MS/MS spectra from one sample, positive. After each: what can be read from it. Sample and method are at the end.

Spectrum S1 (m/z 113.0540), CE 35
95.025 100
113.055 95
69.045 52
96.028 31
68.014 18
[M+H]+ of C4H5N3O, probably Cytosine, N=c1ccnc(O)[nH]1. Class: Diazines. The selected precursor is its M+1 isotope peak. The spectrum may be mixed. RT = 201 s

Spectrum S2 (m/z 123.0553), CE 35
123.056 100 C6H7N2O+ (precursor)
80.050 73 C5H6N+ (loss of HNCO)
82.053 15
102.883 10
82.885 9
54.895 9
Ion C6H7N2O+, likely [M+H]+ of C6H6N2O; structure open. The spectrum may be mixed. RT = 204 s.
Structure candidates for C6H6N2O [M+H]+, most likely first: Nicotinamide, NC(=O)c1cccnc1 (0.49) | Isonicotinamide, NC(=O)c1ccncc1 (0.16) | 4H-pyrrolo[1,2-e][1,2,5]oxadiazine, C1=NOc2cccn2C1 (0.07) | not listed (0.28)

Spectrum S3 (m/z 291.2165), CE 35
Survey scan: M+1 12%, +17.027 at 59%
57.034 100 C3H5O+
59.050 61 C3H7O+
243.268 60
73.050 48
256.316 47
Tentative composition C15H31O5+. RT = 199 s

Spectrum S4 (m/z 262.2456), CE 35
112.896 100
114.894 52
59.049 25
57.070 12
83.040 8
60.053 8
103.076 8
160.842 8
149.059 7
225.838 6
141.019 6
Tentative composition C15H33O3+. The selected precursor is its M+1 isotope peak. The spectrum may be mixed. RT = 198 s

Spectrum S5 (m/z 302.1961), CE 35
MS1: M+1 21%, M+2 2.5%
102.092 100 C5H12NO+
302.197 69 C15H28NO5+ (precursor)
123.117 16 C9H15+
112.896 14
84.081 13 C5H10N+
81.070 13 C6H9+
202.108 10 C9H16NO4+
51.949 7
145.050 7 C6H9O4+
168.123 7
189.088 6
117.023 6
[M+H]+ of C15H27NO5; best candidate, uncertain: CC1(C)CC(OC(=O)CCC(=O)O)CC(C)(C)N1CCO. RT = 202 s.
Structure candidates for C15H27NO5 [M+H]+, most likely first: CC1(C)CC(OC(=O)CCC(=O)O)CC(C)(C)N1CCO (0.61) | CC1(C)CC(O)CC(C)(C)N1CCOC(=O)CCC(=O)O (0.05) | CCON1C(C)(C)CC(OC(=O)CCC(=O)O)CC1(C)C (0.04) | CC(O)N1C(C)(C)CC(OC(=O)CCC(=O)O)CC1(C)C (0.03) | not listed (0.27)

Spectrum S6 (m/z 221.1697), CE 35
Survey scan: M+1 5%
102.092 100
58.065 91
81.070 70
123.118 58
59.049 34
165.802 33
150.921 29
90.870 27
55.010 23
Unassigned. RT = 198 s

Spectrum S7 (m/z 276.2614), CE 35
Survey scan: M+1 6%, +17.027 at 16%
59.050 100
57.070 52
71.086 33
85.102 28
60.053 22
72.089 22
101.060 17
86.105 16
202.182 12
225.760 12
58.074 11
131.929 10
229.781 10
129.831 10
Ion C16H35O3+, likely [M+H]+ of C16H34O3; structure open. The selected precursor is its M+1 isotope peak. RT = 200 s

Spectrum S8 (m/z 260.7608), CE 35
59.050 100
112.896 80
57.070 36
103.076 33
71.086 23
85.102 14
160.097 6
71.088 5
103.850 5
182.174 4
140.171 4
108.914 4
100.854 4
Not annotated. The spectrum may be mixed. RT = 201 s

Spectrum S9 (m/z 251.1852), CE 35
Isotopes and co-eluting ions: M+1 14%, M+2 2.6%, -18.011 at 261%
59.050 100 C3H7O+
57.034 18 C3H5O+
117.091 10 C6H13O2+
149.118 5 C7H17O3+
114.911 5
[M+H]+ of C12H26O5; best candidate, uncertain: Tetrapropylene glycol, CC(O)COC(C)COC(C)COC(C)CO. Class: Organooxygen compounds. RT = 202 s.
Structure candidates for C12H26O5 [M+H]+, most likely first: Tetrapropylene glycol, CC(O)COC(C)COC(C)COC(C)CO (0.52) | CC(O)COC(C)COCC(C)OCC(C)O (0.06) | 1-[2-[2-(2-hydroxypropoxy)propoxy]propoxy]propan-2-ol, CC(O)COCC(C)OCC(C)OCC(C)O (0.05) | CC(O)COCC(C)OC(C)COCC(C)O (0.05) | 3-[3-[3-(3-hydroxypropoxy)propoxy]propoxy]propan-1-ol, OCCCOCCCOCCCOCCCO (0.05) | not listed (0.27)

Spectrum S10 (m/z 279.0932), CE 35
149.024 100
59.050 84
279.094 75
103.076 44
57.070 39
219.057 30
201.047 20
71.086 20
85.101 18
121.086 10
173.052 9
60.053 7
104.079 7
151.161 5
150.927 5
Tentative composition C18H16OP+. The spectrum may be mixed. RT = 204 s

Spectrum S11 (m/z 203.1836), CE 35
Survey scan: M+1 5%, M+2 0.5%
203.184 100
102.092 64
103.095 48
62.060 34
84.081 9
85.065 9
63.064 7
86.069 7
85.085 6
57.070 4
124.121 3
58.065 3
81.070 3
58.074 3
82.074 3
Composition C11H24NO2+; not identified further. The selected precursor is its M+1 isotope peak. RT = 202 s

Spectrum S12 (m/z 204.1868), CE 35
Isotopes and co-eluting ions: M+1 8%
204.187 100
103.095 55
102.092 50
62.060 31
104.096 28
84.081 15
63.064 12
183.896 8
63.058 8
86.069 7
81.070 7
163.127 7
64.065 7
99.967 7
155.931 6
Tentative composition C11H24NO2+. The selected precursor is its M+2 isotope peak. RT = 203 s

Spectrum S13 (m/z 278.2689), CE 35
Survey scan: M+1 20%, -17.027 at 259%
59.050 100 C3H7O+
103.076 64 C5H11O2+
57.070 37 C4H9+
71.086 36 C5H11+
85.102 24 C6H13+
121.086 12 C5H13O3+
219.058 10
149.024 4
82.929 4
259.865 3
222.036 3
Tentatively 1-[2-(2-methoxyethoxy)ethoxy]decane, CCCCCCCCCCOCCOCCOC or a related isomer (C15H32O3, [M+NH4]+). RT = 200 s.
Structure candidates for C15H32O3 [M+NH4]+, most likely first: 1-[2-(2-methoxyethoxy)ethoxy]decane, CCCCCCCCCCOCCOCCOC (0.52) | 2-(1-decoxypropan-2-yloxy)ethanol, CCCCCCCCCCOCC(C)OCCO (0.04) | not listed (0.44)

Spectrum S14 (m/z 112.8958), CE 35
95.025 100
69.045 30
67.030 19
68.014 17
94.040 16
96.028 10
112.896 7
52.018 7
Unknown. RT = 198 s

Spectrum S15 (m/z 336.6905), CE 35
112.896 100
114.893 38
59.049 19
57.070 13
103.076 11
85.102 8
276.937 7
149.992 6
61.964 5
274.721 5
Likely inorganic or metal-containing ion. RT = 199 s

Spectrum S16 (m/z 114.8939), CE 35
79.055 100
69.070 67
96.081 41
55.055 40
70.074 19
Unassigned. The spectrum may be mixed. RT = 201 s

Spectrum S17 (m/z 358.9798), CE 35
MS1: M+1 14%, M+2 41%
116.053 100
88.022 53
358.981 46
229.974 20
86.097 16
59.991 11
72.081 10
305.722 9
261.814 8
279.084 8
Likely aluminium adduct ion: AlC15H8O7S+. RT = 203 s

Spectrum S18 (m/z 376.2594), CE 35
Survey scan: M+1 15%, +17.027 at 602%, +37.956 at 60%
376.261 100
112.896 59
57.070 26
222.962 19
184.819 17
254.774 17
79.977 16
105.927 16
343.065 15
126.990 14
Tentative composition C21H34N3O3+. Another ion of the same compound would help confirm this. Much of the strong signal is not assigned to this ion. RT = 201 s

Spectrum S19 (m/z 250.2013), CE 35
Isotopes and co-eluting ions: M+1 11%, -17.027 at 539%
57.034 100 C3H5O+
59.050 33 C3H7O+
157.123 12 C9H17O2+ (loss of C3H11NO2)
149.976 9
150.009 8
99.081 8 C6H11O+
149.997 7
116.069 7
149.967 6
Ion C12H28NO4+, likely [M+NH4]+ of C12H24O4; structure open. Class: Organooxygen compounds. RT = 198 s.
Structure candidates for C12H24O4 [M+NH4]+, most likely first: C=CCOCC(C)OCC(C)OCC(C)O (0.25) | 2-[2-(2-prop-2-enoxypropoxy)propoxy]propan-1-ol, C=CCOC(C)COC(C)COC(C)CO (0.10) | not listed (0.65)

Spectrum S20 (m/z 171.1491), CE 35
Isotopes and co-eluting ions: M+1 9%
72.045 100 C3H6NO+ (loss of C6H13N)
171.150 85 C9H19N2O+ (precursor)
58.066 70 C3H8N+
89.071 47 C3H9N2O+ (loss of C6H10)
112.896 38
55.055 36 C4H7+
83.086 26 C6H11+ (loss of C3H8N2O)
96.922 17
116.879 14
65.092 14
94.077 13
Ion C9H19N2O+, likely [M+H]+ of C9H18N2O; structure open. RT = 202 s

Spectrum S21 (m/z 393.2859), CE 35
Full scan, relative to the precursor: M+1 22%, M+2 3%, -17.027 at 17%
376.261 100 C21H34N3O3+ (loss of NH3)
302.188 7
112.896 5
57.070 5 C4H9+
293.187 4 C16H25N2O3+
209.129 4
292.204 3
Tentatively CC(C)(C)C(=O)Nc1cc(NC(=O)C(C)(C)C)cc(NC(=O)C(C)(C)C)c1 or a related isomer (C21H33N3O3, [M+NH4]+). Class: Benzene and substituted derivatives. RT = 202 s.
Structure candidates for C21H33N3O3 [M+NH4]+, most likely first: CC(C)(C)C(=O)Nc1cc(NC(=O)C(C)(C)C)cc(NC(=O)C(C)(C)C)c1 (0.36) | not listed (0.64)

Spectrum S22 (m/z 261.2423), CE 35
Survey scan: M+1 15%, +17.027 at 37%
112.896 100
59.050 92 C3H7O+
103.076 56 C5H11O2+
71.086 45 C5H11+
85.102 37 C6H13+
57.070 29 C4H9+
103.018 8
59.985 8
120.969 7
94.963 6
Ion C15H33O3+, likely [M+H]+ of C15H32O3; structure open. RT = 198 s.
Structure candidates for C15H32O3 [M+H]+, most likely first: 1-[2-(2-methoxyethoxy)ethoxy]decane, CCCCCCCCCCOCCOCCOC (0.45) | not listed (0.55)

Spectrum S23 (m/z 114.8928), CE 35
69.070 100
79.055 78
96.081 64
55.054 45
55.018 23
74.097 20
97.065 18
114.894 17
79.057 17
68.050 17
No annotation. RT = 202 s

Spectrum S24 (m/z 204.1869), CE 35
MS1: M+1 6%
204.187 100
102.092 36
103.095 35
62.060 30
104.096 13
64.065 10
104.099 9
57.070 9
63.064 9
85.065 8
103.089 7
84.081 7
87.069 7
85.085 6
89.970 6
Composition C11H24NO2+; not identified further. The selected precursor is its M+2 isotope peak. RT = 197 s

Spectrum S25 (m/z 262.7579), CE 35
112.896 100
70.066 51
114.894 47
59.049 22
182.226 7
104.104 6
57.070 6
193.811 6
No annotation. The spectrum may be mixed. RT = 204 s

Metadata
Organism or sample type: Vibrio cholerae
Mass spectrometer: Thermo Fusion Orbitrap
This injection: material: bacterial cells; method: hilic pos; strain: N16961 background; factor: mutanat; sample source: Bacterial origin
Data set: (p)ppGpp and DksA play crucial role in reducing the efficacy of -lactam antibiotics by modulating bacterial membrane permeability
